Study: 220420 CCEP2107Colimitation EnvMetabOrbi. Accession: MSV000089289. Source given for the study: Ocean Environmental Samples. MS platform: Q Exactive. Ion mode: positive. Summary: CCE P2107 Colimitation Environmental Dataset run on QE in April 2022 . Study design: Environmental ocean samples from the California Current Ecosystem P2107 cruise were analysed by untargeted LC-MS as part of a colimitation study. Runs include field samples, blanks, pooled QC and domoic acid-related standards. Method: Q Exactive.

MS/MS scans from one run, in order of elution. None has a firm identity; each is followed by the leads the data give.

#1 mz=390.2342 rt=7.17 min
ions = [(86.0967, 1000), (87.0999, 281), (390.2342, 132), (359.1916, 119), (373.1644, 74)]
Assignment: Precursor loses CH5N to 359.1916. Small ions: 86.0967 C5H12N+. Commonly read as 86.0967 (leucine or isoleucine immonium), though other structures fit.

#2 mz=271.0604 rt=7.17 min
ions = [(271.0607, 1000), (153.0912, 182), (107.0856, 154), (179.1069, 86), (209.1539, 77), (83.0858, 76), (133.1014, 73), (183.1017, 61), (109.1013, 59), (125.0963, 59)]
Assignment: Tentative composition C15H11O5+. This spectrum alone may not be enough to confirm it.

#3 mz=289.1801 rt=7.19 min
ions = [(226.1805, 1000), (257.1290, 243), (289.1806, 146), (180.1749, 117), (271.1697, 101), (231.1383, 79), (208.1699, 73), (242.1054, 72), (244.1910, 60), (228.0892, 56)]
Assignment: Tentative composition C18H25O3+. Some main peaks are unassigned, so the spectrum may be mixed.

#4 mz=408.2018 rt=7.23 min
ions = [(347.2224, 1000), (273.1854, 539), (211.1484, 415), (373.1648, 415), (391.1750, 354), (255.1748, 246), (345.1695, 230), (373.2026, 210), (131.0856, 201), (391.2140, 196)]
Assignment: Ion C21H30NO7+, likely [M+NH4]+ of C21H26O7; structure open. Confidence 0.95.
Peaks:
  391.1750: C21H27O7+ (NH3 lost)
  373.1648: C21H25O6+ (H2O + NH3 lost)
  345.1695: C20H25O5+ (CH5NO2 lost)
  273.1854: C18H25O2+
  255.1748: C18H23O+
  211.1484: C16H19+
  131.0856: C10H11+

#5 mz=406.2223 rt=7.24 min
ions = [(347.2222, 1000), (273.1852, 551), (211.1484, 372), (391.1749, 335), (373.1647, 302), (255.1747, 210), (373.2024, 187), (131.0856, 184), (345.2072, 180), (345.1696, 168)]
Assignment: Reads as calcium adduct ion (CaC16H36N3O6+). Confidence 0.63.

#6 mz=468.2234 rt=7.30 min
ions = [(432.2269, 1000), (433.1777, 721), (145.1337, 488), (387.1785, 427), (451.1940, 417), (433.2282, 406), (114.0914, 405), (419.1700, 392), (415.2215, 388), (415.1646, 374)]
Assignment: Ion formula C23H34NO9+; adduct and structure open. A better scan would help confirm this. Confidence 0.98.
Peaks:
  419.1700: C22H27O8+ (CH7NO lost)
  415.2215: C20H33NO8+•

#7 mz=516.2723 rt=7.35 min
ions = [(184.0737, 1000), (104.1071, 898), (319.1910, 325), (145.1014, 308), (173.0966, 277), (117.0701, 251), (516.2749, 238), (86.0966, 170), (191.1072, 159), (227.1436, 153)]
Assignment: Tentative composition C25H43NO8P+. Confidence 0.56.
Peaks:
  516.2749: C25H43NO8P+ (precursor)
  319.1910: C19H27O4+
  227.1436: C16H19O+
  191.1072: C12H15O2+
  184.0737: C5H15NO4P+
  173.0966: C12H13O+
  145.1014: C11H13+
  117.0701: C9H9+
  104.1071: C5H14NO+
  86.0966: C5H12N+

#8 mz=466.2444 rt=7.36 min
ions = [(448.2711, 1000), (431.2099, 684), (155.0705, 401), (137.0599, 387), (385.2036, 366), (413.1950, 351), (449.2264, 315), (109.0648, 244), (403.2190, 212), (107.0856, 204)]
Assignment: Ion C24H36NO8+, likely [M+NH4]+ of C24H32O8; structure open. Confidence 0.94.
Peaks:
  155.0705: C8H11O3+
  137.0599: C8H9O2+
  109.0648: C7H9O+
  107.0856: C8H11+

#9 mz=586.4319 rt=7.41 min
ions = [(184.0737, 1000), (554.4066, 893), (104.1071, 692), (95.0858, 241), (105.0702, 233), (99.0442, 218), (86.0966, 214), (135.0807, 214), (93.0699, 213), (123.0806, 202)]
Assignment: Precursor loses CH4O to 554.4066. Small ions: 135.0807 C9H11O+, 123.0806 C8H11O+, 105.0702 C8H9+, 104.1071 C5H14NO+, 99.0442 C5H7O2+, 95.0858 C7H11+, 93.0699 C7H9+, 86.0966 C5H12N+. Commonly read as 104.1071 (choline), though other structures fit.

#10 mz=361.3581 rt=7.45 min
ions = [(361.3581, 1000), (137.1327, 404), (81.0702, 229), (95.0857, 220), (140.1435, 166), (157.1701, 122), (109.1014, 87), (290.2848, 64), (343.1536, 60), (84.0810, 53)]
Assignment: Ion C24H45N2+, likely [M+H]+ of C24H44N2; structure open. Confidence 0.90.
Possible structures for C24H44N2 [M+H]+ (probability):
  0.21 CC(C)=CCCC(C)=CCCC(C)=CCN(CC=C(C)C)CCCCN (in silico)
  0.79 other
Peaks:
  361.3581: C24H45N2+ (precursor)
  290.2848: C20H36N+ (C4H9N lost)
  157.1701: C9H21N2+
  140.1435: C9H18N+
  137.1327: C10H17+
  109.1014: C8H13+
  95.0857: C7H11+
  84.0810: C5H10N+
  81.0702: C6H9+

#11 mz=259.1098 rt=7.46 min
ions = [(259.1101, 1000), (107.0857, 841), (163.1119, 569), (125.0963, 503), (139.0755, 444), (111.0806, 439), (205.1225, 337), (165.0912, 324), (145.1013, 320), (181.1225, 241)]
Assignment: Candidate ion formulas, none certain: C12H20O4P+ (91% of fragment height); C13H20ClO3+ (100% of fragment height). Assuming C12H20O4P+: main product ions: 163.1119 C11H15O+, 145.1013 C11H13+, 125.0963 C8H13O+, 111.0806 C7H11O+, 107.0857 C8H11+.

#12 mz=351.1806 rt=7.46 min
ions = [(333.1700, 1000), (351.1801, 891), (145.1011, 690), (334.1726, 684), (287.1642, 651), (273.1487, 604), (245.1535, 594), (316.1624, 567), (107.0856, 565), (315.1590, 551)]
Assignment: Ion C19H27O6+, likely [M+H]+ of C19H26O6; structure open. Confidence 0.87.
Peaks:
  351.1801: C19H27O6+ (precursor)
  333.1700: C19H25O5+ (H2O lost)
  315.1590: C19H23O4+ (2 H2O lost)
  287.1642: C18H23O3+ (CH2O2 + H2O lost)
  273.1487: C17H21O3+ (C2H6O3 lost)
  245.1535: C16H21O2+
  145.1011: C11H13+
  107.0856: C8H11+

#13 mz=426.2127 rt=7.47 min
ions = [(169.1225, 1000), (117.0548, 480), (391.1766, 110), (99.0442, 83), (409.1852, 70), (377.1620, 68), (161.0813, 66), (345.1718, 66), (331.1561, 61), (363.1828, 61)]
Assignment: Ion C21H32NO8+, likely [M+NH4]+ of C21H28O8; structure open. Confidence 0.86.
Peaks:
  409.1852: C21H29O8+ (NH3 lost)
  391.1766: C21H27O7+ (H2O + NH3 lost)
  169.1225: C10H17O2+
  161.0813: C7H13O4+
  117.0548: C5H9O3+
  99.0442: C5H7O2+

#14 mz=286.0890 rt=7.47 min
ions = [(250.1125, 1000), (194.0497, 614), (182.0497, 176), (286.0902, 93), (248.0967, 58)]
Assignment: Ion C11H17ClN5S+, likely [M+H]+ of C11H16ClN5S; structure open. Confidence 0.74.
Peaks:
  286.0902: C11H17ClN5S+ (precursor)
  250.1125: C11H16N5S+ (HCl lost)
  194.0497: C7H8N5S+ (C4H9Cl lost)
  182.0497: C6H8N5S+

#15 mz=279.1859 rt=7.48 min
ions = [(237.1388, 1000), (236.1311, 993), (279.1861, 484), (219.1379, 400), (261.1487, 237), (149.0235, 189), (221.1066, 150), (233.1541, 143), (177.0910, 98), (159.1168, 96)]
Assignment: Tentative composition C19H23N2+. A better scan would help confirm this. Confidence 0.82.
Peaks:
  279.1861: C19H23N2+ (precursor)
  237.1388: C16H17N2+ (C3H6 lost)
  236.1311: C16H16N2+•
  221.1066: C15H13N2+ (C4H10 lost)
  159.1168: C12H15+

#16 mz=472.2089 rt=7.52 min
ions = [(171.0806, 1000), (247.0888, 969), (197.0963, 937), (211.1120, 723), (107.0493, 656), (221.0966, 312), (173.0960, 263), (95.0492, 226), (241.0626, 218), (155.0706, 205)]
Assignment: Tentative composition C23H35ClNO7+. Confidence 0.65.
Peaks:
  247.0888: C15H16ClO+
  241.0626: C12H14ClO3+
  221.0966: C16H13O+
  211.1120: C15H15O+
  197.0963: C14H13O+
  173.0960: C12H13O+
  171.0806: C12H11O+
  155.0706: C8H11O3+
  107.0493: C7H7O+
  95.0492: C6H7O+

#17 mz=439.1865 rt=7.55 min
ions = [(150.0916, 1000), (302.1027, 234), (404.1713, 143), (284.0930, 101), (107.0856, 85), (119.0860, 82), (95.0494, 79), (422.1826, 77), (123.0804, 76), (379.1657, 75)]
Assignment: Tentative composition C24H27N2O6+. Confidence 0.75.
Peaks:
  379.1657: C22H23N2O4+ (C2H4O2 lost)
  302.1027: C16H16NO5+
  284.0930: C16H14NO4+
  150.0916: C9H12NO+
  123.0804: C8H11O+
  119.0860: C9H11+
  107.0856: C8H11+
  95.0494: C6H7O+

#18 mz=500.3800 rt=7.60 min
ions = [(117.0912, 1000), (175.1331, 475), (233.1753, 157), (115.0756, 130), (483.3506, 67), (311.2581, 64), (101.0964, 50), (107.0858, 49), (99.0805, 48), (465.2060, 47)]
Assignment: [M+NH4]+ of C24H50O9, probably PPG (8), CC(O)COC(C)COC(C)COC(C)COC(C)COC(C)COC(C)COC(C)CO. Confidence 0.74.
Possible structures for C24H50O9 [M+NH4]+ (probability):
  0.74 PPG (8), CC(O)COC(C)COC(C)COC(C)COC(C)COC(C)COC(C)COC(C)CO
  0.05 OCCCOCCCOCCCOCCCOCCCOCCCOCCCOCCCO
  0.04 CC(O)COC(C)COC(C)COC(C)COCC(C)OCC(C)OCC(C)OCC(C)O
  0.17 other
Peaks:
  233.1753: C12H25O4+
  175.1331: C9H19O3+
  117.0912: C6H13O2+
  115.0756: C6H11O2+
  107.0858: C8H11+
  101.0964: C6H13O+
  99.0805: C6H11O+

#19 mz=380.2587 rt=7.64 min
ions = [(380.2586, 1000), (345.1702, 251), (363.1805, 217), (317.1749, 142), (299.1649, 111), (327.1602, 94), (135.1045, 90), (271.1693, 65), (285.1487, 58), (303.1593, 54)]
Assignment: Not annotated.

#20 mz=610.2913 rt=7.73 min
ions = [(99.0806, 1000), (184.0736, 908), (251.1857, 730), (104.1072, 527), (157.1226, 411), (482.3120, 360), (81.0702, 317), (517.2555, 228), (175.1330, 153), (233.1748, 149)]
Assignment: Small ions: 157.1226 C9H17O2+, 104.1072 C5H14NO+, 99.0806 C6H11O+, 81.0702 C6H9+. Commonly read as 104.1072 (choline), though other structures fit.

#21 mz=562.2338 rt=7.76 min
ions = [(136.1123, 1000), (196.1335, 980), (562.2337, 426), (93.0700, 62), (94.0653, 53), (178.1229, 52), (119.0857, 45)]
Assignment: Candidate ion formulas, none certain: C21H40NO16+ (96% of fragment height); C34H32N3O5+ (96% of fragment height). Assuming C21H40NO16+: peaks explained: 196.1335 C11H18NO2+, 178.1229 C11H16NO+, 119.0857 C9H11+, 93.0700 C7H9+.

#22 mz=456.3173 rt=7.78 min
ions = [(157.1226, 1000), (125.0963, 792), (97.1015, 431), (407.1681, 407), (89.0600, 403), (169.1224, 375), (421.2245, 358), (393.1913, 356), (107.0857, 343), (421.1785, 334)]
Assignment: Tentative composition C21H46NO9+. This spectrum alone may not be enough to confirm it. Confidence 0.60.
Peaks:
  169.1224: C10H17O2+
  157.1226: C9H17O2+
  125.0963: C8H13O+
  107.0857: C8H11+
  97.1015: C7H13+
  89.0600: C4H9O2+

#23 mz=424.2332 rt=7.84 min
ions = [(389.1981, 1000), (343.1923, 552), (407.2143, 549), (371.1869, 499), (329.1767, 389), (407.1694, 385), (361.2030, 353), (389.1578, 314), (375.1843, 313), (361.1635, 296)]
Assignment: Ion formula C22H34NO7+; adduct and structure open. Confidence 1.00.
Peaks:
  371.1869: C22H27O5+ (2 H2O + NH3 lost)

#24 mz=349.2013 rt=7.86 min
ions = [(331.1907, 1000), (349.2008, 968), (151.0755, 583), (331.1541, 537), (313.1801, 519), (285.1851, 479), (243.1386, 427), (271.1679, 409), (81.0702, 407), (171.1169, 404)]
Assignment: Ion C20H29O5+, likely [M+H]+ of C20H28O5; structure open. Confidence 0.87.
Peaks:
  349.2008: C20H29O5+ (precursor)
  331.1907: C20H27O4+ (H2O lost)
  313.1801: C20H25O3+ (2 H2O lost)
  285.1851: C19H25O2+ (CH2O2 + H2O lost)
  243.1386: C16H19O2+
  171.1169: C13H15+
  151.0755: C9H11O2+
  81.0702: C6H9+

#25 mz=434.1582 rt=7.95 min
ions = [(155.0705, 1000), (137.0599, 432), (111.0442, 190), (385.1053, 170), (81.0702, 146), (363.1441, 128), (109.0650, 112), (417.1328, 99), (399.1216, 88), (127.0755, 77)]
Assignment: Ion C19H29ClNO8+, likely [M+NH4]+ of C19H25ClO8; structure open. Confidence 0.90.
Peaks:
  417.1328: C19H26ClO8+ (NH3 lost)
  399.1216: C19H24ClO7+ (H2O + NH3 lost)
  385.1053: C18H22ClO7+ (CH7NO lost)
  363.1441: C16H26ClNO6+•
  155.0705: C8H11O3+
  137.0599: C8H9O2+
  127.0755: C7H11O2+
  111.0442: C6H7O2+
  109.0650: C7H9O+
  81.0702: C6H9+

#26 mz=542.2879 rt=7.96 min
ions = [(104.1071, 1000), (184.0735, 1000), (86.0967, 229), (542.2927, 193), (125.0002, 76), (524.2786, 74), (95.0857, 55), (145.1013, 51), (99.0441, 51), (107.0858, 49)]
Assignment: Candidate ion formulas, none certain: C27H45NO8P+ (100% of fragment height). Assuming C27H45NO8P+: fragment formulas: 524.2786 C27H43NO7P+, 184.0735 C5H15NO4P+, 145.1013 C11H13+, 125.0002 C2H6O4P+, 107.0858 C8H11+, 104.1071 C5H14NO+, 99.0441 C5H7O2+, 95.0857 C7H11+, 86.0967 C5H12N+.

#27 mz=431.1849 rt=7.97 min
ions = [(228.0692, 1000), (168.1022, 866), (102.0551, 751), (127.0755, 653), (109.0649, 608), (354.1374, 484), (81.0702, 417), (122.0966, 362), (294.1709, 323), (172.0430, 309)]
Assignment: Tentative composition C19H31N2O7S+. Confidence 0.64.
Peaks:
  354.1374: C17H24NO5S+ (C2H7NO2 lost)
  294.1709: C16H24NO4+
  228.0692: C10H14NO3S+
  172.0430: C7H10NO2S+
  168.1022: C9H14NO2+
  127.0755: C7H11O2+
  122.0966: C8H12N+
  109.0649: C7H9O+
  102.0551: C4H8NO2+
  81.0702: C6H9+

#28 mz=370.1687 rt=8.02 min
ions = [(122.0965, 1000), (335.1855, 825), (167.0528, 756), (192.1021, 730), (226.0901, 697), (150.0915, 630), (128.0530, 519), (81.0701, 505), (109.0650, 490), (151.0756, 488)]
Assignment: Ion C18H28NO5S+, likely [M+H]+ of C18H27NO5S; structure open. Confidence 0.74.
Peaks:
  226.0901: C11H16NO2S+
  192.1021: C11H14NO2+
  167.0528: C9H11OS+
  151.0756: C9H11O2+
  150.0915: C9H12NO+
  128.0530: C6H10NS+
  122.0965: C8H12N+
  109.0650: C7H9O+
  81.0701: C6H9+

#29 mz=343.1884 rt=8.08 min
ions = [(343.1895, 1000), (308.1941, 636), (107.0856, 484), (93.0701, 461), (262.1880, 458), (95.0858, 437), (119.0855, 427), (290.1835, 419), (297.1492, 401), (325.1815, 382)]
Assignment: Tentative composition C14H32O7P+. A better scan would help confirm this. Confidence 0.84.
Peaks:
  343.1895: C14H32O7P+ (precursor)
  119.0855: C9H11+
  107.0856: C8H11+
  95.0858: C7H11+
  93.0701: C7H9+

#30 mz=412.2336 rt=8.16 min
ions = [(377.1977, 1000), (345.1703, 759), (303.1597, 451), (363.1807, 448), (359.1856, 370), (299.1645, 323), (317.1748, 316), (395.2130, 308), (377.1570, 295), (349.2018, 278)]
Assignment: Ion C21H34NO7+, likely [M+NH4]+ of C21H30O7; structure open. Confidence 0.99.
Peaks:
  363.1807: C20H27O6+ (CH7NO lost)
  359.1856: C21H27O5+ (2 H2O + NH3 lost)
  349.2018: C20H29O5+ (CH5NO2 lost)
  345.1703: C20H25O5+ (CH9NO2 lost)
  317.1748: C19H25O4+ (C2H9NO3 lost)
  303.1597: C18H23O4+
  299.1645: C19H23O3+

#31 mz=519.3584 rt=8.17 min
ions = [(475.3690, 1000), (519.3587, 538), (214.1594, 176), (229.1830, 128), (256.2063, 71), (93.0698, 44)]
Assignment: Tentative composition C33H47N2O3+. Confidence 0.86.
Peaks:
  519.3587: C33H47N2O3+ (precursor)
  475.3690: C32H47N2O+ (CO2 lost)
  256.2063: C18H26N+
  229.1830: C16H23N+•
  214.1594: C15H20N+
  93.0698: C7H9+

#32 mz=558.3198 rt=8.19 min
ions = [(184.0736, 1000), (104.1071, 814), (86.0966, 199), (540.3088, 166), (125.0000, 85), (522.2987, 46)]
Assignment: A weak lead: LPC 20:5;O, C28H48NO8P, [M+H]+. Confidence 0.67.
Peaks:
  540.3088: C28H47NO7P+ (H2O lost)
  522.2987: C28H45NO6P+ (2 H2O lost)
  184.0736: C5H15NO4P+
  125.0000: C2H6O4P+
  104.1071: C5H14NO+
  86.0966: C5H12N+

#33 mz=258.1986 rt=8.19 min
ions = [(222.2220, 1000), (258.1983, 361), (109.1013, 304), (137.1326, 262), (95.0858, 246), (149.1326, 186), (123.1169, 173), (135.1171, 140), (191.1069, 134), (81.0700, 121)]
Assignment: Precursor loses HCl to 222.2220. Small ions: 137.1326 C10H17+, 135.1171 C10H15+, 123.1169 C9H15+, 109.1013 C8H13+, 95.0858 C7H11+, 81.0700 C6H9+.

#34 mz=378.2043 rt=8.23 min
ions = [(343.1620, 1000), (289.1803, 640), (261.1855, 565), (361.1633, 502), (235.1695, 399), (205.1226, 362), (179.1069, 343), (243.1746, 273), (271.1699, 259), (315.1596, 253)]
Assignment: Tentative composition C18H33ClNO5+. Confidence 0.76.
Peaks:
  315.1596: C16H26ClNO3+•
  261.1855: C17H25O2+
  243.1746: C17H23O+
  235.1695: C15H23O2+
  205.1226: C13H17O2+
  179.1069: C11H15O2+
